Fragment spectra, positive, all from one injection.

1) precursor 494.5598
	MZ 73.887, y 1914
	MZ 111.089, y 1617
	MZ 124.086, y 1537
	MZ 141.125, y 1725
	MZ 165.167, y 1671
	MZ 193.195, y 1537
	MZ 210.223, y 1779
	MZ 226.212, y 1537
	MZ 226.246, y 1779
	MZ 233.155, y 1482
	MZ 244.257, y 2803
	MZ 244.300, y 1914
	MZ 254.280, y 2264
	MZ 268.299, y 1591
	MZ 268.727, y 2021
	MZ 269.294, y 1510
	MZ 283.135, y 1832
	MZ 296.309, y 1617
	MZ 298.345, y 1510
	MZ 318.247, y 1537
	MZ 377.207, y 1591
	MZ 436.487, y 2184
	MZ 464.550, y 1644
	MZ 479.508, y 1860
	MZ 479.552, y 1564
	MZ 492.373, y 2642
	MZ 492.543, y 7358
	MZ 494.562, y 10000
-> Precursor loses CH2O to 464.550. No formula scored well. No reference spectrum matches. Retention time: 646 s.

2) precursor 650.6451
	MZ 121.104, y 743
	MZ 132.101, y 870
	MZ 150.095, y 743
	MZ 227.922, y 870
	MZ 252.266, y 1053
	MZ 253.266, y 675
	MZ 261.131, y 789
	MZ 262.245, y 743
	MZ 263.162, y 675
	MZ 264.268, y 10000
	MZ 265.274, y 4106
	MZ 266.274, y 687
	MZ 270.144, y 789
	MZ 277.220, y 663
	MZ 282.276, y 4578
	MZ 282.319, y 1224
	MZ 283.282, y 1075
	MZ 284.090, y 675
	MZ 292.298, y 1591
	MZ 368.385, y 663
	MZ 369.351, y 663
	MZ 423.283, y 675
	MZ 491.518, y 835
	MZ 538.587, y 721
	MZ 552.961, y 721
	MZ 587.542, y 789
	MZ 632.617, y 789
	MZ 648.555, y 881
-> Tentative composition C42H84NO3+. This scan alone may not settle the call. Retention time: 672 s.

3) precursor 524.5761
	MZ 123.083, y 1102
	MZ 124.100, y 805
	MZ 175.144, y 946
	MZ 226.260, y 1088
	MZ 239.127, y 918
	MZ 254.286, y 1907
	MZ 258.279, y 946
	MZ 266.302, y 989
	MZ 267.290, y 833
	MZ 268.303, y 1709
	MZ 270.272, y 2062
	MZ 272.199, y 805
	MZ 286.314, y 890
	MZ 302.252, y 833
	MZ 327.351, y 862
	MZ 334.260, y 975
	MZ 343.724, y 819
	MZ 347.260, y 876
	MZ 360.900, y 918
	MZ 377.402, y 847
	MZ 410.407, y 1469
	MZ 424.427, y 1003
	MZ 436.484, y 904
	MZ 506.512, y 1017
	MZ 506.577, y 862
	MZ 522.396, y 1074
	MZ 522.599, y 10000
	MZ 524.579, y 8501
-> Tentative composition C35H74NO+. Much of the strong signal is not assigned to this ion. Retention time: 601 s.

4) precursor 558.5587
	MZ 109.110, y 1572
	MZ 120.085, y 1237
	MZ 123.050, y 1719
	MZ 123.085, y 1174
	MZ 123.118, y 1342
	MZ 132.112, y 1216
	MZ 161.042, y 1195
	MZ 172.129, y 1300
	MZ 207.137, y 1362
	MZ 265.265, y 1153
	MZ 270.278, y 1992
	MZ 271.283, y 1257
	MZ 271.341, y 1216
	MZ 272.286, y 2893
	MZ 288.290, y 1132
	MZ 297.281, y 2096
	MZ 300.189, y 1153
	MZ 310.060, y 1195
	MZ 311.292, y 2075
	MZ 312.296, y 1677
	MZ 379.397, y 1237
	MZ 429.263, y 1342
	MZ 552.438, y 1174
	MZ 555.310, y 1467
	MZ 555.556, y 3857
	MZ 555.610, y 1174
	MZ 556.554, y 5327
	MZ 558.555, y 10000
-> Tentative composition C36H73NNaO+. This ion alone may not settle the call. Much of the strong signal is not assigned to this ion. Retention time: 643 s.

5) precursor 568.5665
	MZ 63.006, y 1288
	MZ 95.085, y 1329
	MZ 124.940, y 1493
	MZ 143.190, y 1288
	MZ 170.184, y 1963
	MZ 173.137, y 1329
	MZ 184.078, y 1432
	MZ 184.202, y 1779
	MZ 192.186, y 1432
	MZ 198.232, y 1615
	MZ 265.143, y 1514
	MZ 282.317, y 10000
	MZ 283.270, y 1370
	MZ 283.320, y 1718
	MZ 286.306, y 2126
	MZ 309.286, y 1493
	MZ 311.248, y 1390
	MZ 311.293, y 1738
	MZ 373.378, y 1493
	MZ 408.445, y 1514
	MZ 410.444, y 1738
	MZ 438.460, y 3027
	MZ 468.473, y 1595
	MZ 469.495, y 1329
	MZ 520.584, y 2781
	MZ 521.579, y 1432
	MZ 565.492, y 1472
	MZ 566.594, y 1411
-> Tentative composition C36H74NO3+. Much of the strong signal is not assigned to this ion. Retention time: 603 s.

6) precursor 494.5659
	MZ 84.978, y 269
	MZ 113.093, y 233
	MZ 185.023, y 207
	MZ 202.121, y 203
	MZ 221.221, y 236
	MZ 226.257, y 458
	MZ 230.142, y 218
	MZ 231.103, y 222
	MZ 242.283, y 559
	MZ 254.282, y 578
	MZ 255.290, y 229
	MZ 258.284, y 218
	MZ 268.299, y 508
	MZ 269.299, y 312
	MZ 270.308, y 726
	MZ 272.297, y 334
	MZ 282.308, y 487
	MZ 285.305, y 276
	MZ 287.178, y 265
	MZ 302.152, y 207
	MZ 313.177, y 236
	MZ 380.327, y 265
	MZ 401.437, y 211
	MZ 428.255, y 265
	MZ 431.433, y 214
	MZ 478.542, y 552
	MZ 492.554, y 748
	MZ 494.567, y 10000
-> Tentative composition C34H72N+. Retention time: 684 s.

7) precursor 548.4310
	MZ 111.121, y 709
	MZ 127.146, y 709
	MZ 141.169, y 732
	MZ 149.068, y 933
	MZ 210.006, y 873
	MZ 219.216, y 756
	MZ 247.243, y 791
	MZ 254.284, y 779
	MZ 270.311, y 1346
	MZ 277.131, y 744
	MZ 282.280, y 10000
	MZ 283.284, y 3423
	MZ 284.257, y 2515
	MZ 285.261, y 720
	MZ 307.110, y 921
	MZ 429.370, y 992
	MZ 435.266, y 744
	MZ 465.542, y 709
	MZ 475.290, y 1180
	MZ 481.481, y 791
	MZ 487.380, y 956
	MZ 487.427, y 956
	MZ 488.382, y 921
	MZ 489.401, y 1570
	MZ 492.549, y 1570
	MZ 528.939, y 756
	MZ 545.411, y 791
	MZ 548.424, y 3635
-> Tentative composition C33H58NO5+. Confidence 0.66. Retention time: 584 s.
Ranked candidates for C33H54O5 [M+NH4]+: vitamin e succinate, Cc1c(C)c2c(c(C)c1OC(=O)CCC(=O)O)CCC(C)(CCCC(C)CCCC(C)CCCC(C)C)O2 (0.24); none of these (0.76)
Peak formulas, by exact mass: 548.424 = precursor; 487.380 = C31H51O4+ (loss of C2H7NO); 429.370 = C29H49O2+; 284.257 = C17H34NO2+; 282.280 = C18H36NO+; 254.284 = C17H36N+

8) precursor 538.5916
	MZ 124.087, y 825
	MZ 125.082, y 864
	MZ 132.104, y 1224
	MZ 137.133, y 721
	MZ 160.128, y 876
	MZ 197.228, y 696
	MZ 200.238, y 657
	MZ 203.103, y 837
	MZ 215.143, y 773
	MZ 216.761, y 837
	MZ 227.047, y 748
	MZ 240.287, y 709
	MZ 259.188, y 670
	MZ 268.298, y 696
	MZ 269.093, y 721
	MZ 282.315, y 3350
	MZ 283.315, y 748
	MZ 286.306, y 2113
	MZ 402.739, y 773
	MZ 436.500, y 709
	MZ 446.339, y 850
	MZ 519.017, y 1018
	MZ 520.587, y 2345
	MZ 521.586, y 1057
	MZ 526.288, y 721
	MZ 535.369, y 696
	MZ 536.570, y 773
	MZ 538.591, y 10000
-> Tentative composition C36H76NO+. This scan alone may not settle the call. Retention time: 550 s.

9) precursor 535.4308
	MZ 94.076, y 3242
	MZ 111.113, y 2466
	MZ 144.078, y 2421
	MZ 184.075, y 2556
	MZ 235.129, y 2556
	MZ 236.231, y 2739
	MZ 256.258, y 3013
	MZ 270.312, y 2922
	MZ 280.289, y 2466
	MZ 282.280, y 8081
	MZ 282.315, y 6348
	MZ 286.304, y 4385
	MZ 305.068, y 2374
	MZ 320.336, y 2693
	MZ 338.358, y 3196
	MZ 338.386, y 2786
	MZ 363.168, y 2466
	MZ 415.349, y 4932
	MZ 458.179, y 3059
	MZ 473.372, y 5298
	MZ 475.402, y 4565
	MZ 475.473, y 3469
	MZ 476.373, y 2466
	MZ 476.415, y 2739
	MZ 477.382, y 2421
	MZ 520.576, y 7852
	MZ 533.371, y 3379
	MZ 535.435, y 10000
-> No formula scored well. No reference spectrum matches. Retention time: 568 s.

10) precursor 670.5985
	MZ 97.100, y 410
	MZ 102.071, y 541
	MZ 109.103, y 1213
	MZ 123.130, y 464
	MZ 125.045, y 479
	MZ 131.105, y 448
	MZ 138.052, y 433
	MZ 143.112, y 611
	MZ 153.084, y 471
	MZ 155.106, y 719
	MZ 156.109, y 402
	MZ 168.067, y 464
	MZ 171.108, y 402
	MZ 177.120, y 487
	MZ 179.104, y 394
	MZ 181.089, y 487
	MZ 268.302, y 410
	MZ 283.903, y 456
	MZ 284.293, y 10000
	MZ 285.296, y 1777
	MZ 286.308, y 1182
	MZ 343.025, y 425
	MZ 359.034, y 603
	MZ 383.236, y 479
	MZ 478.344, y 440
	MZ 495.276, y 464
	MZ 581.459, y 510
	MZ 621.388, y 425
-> Tentative composition C40H80NO6+. Confidence 0.78. Retention time: 555 s.
Peak formulas, by exact mass: 284.293 = C18H38NO+; 155.106 = C9H15O2+; 125.045 = C3H9O5+; 97.100 = C7H13+

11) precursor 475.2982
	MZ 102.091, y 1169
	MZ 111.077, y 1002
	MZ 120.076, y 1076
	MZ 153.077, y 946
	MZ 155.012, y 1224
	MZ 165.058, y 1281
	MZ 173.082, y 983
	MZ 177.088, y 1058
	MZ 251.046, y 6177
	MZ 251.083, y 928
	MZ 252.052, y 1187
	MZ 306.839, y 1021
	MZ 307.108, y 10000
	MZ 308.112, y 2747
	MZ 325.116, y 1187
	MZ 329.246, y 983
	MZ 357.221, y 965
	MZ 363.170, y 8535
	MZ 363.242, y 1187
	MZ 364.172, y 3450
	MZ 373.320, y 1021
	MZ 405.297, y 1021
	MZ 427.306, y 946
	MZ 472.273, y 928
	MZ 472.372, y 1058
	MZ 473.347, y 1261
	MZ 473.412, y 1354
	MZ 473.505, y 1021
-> Tentative composition C28H44O4P+. Likely class: Organic phosphoric acids and derivatives. Confidence 0.67. Retention time: 582 s.
Ranked candidates for C28H43O4P [M+H]+: CC(C)(C)CC(C)(C)c1ccc(OP(=O)(O)Oc2ccc(C(C)(C)CC(C)(C)C)cc2)cc1 (0.20); bis(2,4-ditert-butylphenyl) hydrogen phosphate, CC(C)(C)c1ccc(OP(=O)(O)Oc2ccc(C(C)(C)C)cc2C(C)(C)C)c(C(C)(C)C)c1 (0.09); bis(4-tert-butylphenyl) 2-ethylhexyl phosphate, CCCCC(CC)COP(=O)(Oc1ccc(C(C)(C)C)cc1)Oc1ccc(C(C)(C)C)cc1 (0.08); bis(2,3-ditert-butylphenyl) hydrogen phosphate, CC(C)(C)c1cccc(OP(=O)(O)Oc2cccc(C(C)(C)C)c2C(C)(C)C)c1C(C)(C)C (0.03); none of these (0.60)
Peak formulas, by exact mass: 363.170 = C20H28O4P+; 307.108 = C16H20O4P+; 251.083 = C13H16O3P+; 251.046 = C12H12O4P+

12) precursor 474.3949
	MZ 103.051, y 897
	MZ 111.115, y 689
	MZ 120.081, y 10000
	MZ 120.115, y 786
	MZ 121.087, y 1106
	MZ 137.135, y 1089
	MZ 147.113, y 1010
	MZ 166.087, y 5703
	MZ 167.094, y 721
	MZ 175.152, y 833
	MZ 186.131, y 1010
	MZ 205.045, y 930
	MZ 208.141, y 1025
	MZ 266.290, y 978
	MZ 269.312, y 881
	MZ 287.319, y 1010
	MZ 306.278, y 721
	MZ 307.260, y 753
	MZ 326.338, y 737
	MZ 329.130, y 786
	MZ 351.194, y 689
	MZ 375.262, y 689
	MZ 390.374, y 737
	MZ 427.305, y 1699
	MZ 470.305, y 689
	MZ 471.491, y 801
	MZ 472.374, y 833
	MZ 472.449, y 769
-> C30H52NO3+; most likely C30H51NO3 as [M+H]+. No structure assigned. Likely class: Carboxylic acids and derivatives. Confidence 0.80. Retention time: 576 s.
Ranked candidates for C30H51NO3 [M+H]+: Phe-C21:0, CCCCCCCCCCCCCCCCCCCCC(=O)NC(Cc1ccccc1)C(=O)O (in silico) (0.11); propan-2-yl (2S)-2-(octadecanoylamino)-3-phenylpropanoate, CCCCCCCCCCCCCCCCCC(=O)NC(Cc1ccccc1)C(=O)OC(C)C (0.04); none of these (0.85)
Peak formulas, by exact mass: 390.374 = C26H48NO+ (loss of C4H4O2); 306.278 = C20H36NO+; 166.087 = C9H12NO2+; 120.081 = C8H10N+

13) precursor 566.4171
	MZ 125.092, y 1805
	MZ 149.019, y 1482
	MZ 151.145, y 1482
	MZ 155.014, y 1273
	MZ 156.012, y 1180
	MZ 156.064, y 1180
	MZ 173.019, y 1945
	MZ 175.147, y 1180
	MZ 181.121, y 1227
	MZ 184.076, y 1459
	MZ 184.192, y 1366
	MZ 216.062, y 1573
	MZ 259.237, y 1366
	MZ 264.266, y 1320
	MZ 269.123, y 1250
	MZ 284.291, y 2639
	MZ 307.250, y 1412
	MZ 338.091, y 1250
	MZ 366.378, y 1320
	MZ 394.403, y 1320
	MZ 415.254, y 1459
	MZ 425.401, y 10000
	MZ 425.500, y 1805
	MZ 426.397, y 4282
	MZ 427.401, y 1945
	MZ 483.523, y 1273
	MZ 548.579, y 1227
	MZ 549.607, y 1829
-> Tentative composition C29H61NO7P+. Retention time: 555 s.

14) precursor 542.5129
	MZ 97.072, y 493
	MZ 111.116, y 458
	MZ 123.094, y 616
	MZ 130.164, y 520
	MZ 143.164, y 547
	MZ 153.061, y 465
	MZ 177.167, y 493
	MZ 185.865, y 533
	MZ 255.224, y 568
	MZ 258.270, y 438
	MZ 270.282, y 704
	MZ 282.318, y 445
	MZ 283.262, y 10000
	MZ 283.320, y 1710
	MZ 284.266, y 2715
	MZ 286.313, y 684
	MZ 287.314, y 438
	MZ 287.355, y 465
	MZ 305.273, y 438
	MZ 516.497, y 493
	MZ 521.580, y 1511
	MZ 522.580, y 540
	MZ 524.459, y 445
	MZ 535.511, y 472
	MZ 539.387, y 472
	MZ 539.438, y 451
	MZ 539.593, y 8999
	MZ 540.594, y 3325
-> Tentative composition C33H68NO4+. Much of the strong signal is not assigned to this ion. Retention time: 621 s.

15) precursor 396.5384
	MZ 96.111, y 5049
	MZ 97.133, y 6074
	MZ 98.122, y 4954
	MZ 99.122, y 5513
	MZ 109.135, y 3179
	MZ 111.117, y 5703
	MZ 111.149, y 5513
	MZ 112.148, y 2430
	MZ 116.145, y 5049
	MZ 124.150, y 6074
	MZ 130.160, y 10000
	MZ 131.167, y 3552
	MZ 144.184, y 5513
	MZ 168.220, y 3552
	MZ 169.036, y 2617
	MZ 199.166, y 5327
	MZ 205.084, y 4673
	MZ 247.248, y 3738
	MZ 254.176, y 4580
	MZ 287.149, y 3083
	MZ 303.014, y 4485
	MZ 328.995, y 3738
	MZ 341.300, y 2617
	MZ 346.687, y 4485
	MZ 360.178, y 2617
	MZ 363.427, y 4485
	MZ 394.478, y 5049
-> By mass alone: 130.160 C8H20N+, 111.117 C8H15+. No formula scored well. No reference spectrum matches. Retention time: 677 s.

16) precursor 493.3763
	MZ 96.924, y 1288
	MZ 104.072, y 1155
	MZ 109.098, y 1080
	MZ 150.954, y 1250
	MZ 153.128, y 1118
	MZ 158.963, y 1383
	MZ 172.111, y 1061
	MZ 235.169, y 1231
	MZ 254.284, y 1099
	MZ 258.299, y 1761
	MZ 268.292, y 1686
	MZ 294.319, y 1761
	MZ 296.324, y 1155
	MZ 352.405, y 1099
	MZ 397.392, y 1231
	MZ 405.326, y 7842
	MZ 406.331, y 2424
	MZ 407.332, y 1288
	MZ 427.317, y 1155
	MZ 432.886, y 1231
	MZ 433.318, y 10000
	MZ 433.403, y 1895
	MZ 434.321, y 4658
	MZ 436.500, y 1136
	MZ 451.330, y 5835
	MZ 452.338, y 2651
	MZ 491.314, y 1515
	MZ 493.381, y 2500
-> Precursor loses C3H6 to 451.330. By mass alone: 153.128 C10H17O+. No formula scored well. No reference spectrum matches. Retention time: 563 s.

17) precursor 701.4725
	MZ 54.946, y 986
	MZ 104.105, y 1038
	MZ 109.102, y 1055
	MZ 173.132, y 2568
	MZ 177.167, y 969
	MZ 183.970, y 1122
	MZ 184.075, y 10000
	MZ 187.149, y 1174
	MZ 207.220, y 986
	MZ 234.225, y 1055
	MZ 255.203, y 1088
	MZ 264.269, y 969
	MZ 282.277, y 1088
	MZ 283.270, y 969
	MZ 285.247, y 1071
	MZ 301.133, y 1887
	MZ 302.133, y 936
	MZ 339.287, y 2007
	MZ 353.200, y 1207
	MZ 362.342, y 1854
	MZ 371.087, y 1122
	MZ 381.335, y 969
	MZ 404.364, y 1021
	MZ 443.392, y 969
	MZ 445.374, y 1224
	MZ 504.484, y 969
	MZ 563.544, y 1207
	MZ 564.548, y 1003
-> By mass alone: 173.132 C13H17+, 109.102 C8H13+. No formula scored well. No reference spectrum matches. Retention time: 564 s.

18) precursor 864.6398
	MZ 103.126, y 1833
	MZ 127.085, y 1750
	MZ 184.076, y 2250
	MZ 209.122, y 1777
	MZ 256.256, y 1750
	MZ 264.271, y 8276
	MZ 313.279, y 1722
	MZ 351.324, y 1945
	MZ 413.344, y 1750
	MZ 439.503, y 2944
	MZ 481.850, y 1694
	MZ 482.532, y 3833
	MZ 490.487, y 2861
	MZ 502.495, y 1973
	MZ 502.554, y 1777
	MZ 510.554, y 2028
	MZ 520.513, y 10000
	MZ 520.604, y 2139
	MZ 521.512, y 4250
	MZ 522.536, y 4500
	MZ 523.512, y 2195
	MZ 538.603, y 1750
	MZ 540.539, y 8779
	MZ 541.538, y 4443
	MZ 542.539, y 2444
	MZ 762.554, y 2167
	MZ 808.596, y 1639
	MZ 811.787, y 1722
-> Ion formula C46H90NO13+; adduct and structure open. This scan alone may not settle the call. Retention time: 587 s.

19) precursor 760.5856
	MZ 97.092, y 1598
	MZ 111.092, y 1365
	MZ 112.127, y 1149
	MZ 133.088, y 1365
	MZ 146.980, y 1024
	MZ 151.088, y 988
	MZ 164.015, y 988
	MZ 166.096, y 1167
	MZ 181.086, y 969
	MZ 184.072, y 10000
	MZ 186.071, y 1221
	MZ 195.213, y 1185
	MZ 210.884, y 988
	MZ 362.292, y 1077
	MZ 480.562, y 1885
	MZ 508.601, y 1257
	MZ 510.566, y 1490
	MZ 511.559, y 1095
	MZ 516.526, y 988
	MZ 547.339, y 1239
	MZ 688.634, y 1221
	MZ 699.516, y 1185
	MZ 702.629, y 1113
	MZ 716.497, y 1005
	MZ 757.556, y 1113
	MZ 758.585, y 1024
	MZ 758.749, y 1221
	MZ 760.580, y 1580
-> Likely the lipid PC 34:1 (C42H82NO8P, [M+H]+). Retention time: 684 s.

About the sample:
Study organism: Pseudomonas aeruginosa group
Mass spectrometer: maXis
Study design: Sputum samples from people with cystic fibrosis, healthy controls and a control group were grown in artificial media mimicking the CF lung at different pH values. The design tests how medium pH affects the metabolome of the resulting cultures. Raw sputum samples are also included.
Sample: health: cystic fibrosis; setting: pH 5; material: sputum culture in artificial CF medium
Title: WinCF pH Experiments
MassIVE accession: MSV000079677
